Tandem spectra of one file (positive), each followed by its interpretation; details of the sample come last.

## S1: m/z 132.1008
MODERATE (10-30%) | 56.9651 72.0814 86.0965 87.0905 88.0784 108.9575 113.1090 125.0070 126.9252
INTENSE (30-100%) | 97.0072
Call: Ion formula C6H14NO2+; adduct and structure open. This scan alone may not settle the call. Much of the strong signal is not assigned to this ion. tR 5.9 min.

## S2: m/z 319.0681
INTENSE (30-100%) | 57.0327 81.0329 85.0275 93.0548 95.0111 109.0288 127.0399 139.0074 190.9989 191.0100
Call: Ion formula probably C9H19O10S+. This scan alone may not settle the call. tR 0.9 min.

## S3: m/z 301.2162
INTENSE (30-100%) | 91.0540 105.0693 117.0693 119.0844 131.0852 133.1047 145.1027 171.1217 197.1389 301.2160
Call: Ion formula C20H29O2+; adduct and structure open. Much of the strong signal is not assigned to this ion. tR 9.4 min.

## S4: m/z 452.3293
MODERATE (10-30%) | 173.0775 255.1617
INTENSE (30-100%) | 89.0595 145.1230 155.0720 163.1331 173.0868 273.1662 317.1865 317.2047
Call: Low-mass fragments fit 163.1331 C8H19O3+, 145.1230 C8H17O2+, 89.0595 C4H9O2+. tR 12.1 min.

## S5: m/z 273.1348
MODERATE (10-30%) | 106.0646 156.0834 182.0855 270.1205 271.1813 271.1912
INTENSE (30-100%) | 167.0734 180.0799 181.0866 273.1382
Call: Low-mass fragments fit 106.0646 C7H8N+. tR 13.1 min.

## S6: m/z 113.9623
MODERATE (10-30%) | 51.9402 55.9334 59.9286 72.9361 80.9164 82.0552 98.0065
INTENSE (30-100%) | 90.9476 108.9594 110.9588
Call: Likely inorganic or metal-containing ion. tR 7.4 min.

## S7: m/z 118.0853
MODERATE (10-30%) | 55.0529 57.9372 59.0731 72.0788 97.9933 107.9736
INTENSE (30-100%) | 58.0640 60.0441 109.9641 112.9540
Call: Losses from the precursor: C2H4O2 to 58.0640. Low-mass fragments fit 60.0441 C2H6NO+. tR 9.4 min.

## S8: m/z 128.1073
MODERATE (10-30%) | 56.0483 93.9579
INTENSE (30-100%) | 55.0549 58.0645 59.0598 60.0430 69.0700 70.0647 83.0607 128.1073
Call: Likely formula C7H13NO ([M+H]+, ion C7H14NO+). This scan alone may not settle the call. tR 13.4 min.
Assigned peaks: 55.0549 = C4H7+; 58.0645 = C3H8N+; 69.0700 = C5H9+; 70.0647 = C4H8N+; 128.1073 = C7H14NO+ precursor

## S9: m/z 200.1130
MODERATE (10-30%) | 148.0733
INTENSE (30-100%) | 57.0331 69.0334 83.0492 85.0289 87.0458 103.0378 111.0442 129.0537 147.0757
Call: Ion formula probably C6H18NO6+. tR 0.9 min.

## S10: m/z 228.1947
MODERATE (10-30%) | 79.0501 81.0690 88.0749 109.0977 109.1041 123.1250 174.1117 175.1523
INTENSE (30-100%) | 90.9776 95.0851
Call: Ion formula probably C13H26NO2+. Much of the strong signal is not assigned to this ion. tR 12.8 min.

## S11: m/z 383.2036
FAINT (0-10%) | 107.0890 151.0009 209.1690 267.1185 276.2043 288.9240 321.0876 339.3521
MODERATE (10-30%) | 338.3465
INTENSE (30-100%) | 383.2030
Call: Ion formula probably C18H32NaO7+. The call may need more than this one scan. tR 9.9 min.

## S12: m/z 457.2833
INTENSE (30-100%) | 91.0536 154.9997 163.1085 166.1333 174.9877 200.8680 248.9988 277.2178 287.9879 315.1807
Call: Low-mass fragments fit 166.1333 C9H16N3+, 91.0536 C7H7+. tR 10.2 min.

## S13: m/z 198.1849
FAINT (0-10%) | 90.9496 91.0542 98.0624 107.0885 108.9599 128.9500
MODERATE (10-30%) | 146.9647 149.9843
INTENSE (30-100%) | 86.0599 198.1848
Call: Ion formula C12H24NO+; adduct and structure open. tR 9.0 min.

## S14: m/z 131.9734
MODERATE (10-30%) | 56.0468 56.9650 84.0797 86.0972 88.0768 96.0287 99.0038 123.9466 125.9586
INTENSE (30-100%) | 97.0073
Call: No annotation. tR 3.6 min.

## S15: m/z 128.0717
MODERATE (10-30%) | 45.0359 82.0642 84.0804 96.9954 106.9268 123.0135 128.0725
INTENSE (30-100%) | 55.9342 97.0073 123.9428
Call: Low-mass fragments fit 84.0804 C5H10N+. tR 3.3 min.

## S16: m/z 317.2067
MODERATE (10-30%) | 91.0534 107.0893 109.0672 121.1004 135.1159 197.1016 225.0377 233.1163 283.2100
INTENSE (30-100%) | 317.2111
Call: Low-mass fragments fit 135.1159 C10H15+, 121.1004 C9H13+, 91.0534 C7H7+. tR 9.7 min.

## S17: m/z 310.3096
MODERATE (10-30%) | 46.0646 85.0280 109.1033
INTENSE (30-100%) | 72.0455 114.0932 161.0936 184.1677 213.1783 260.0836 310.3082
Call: Low-mass fragments fit 85.0280 C4H5O2+, 46.0646 C2H8N+. tR 11.2 min.

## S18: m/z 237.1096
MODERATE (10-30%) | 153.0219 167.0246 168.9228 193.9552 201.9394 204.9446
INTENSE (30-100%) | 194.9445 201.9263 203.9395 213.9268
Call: Unassigned. tR 6.3 min.

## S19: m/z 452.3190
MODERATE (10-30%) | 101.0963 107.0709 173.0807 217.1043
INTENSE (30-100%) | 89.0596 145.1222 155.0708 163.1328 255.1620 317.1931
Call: Likely Bis[2-(2-butoxyethoxy)ethyl] hexandioate, CCCCOCCOCCOC(=O)CCCCC(=O)OCCOCCOCCCC or a close isomer (C22H42O8, [M+NH4]+). tR 9.7 min.
Chance of each structure for C22H42O8 [M+NH4]+: 0.23 Bis[2-(2-butoxyethoxy)ethyl] hexandioate, CCCCOCCOCCOC(=O)CCCCC(=O)OCCOCCOCCCC; 0.04 bis[2-(2-butoxyethoxy)ethyl] 2-propylpropanedioate, CCCCOCCOCCOC(=O)C(CCC)C(=O)OCCOCCOCCCC; 0.04 bis[2-(2-butoxyethoxy)ethyl] 3-methylpentanedioate, CCCCOCCOCCOC(=O)CC(C)CC(=O)OCCOCCOCCCC; 0.69 something else
Assigned peaks: 89.0596 = C4H9O2+; 101.0963 = C6H13O+; 107.0709 = C4H11O3+; 145.1222 = C8H17O2+; 155.0708 = C8H11O3+; 163.1328 = C8H19O3+; 173.0807 = C8H13O4+

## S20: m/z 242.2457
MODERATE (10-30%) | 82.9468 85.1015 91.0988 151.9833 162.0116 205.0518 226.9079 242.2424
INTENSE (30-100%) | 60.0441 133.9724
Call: Low-mass fragments fit 60.0441 C2H6NO+. tR 9.9 min.

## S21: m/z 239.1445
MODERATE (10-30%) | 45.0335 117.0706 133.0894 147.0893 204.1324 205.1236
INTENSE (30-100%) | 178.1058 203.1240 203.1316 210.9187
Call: Losses from the precursor: 2 H2O to 203.1240. Low-mass fragments fit 117.0706 C9H9+, 45.0335 C2H5O+. tR 8.3 min.

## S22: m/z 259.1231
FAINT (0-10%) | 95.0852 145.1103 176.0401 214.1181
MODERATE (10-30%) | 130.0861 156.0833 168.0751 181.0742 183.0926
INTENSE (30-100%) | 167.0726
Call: Ion formula probably C18H15N2+. tR 12.8 min.
Assigned peaks: 167.0726 = C12H9N+•; 183.0926 = C12H11N2+

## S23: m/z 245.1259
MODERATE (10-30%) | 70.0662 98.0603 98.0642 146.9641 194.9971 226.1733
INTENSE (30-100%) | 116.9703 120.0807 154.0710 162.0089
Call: Low-mass fragments fit 120.0807 C8H10N+, 98.0603 C5H8NO+. tR 7.7 min.

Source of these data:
Species: Dictyotales
MS platform: UHPLC-ESI-MS qTof
Study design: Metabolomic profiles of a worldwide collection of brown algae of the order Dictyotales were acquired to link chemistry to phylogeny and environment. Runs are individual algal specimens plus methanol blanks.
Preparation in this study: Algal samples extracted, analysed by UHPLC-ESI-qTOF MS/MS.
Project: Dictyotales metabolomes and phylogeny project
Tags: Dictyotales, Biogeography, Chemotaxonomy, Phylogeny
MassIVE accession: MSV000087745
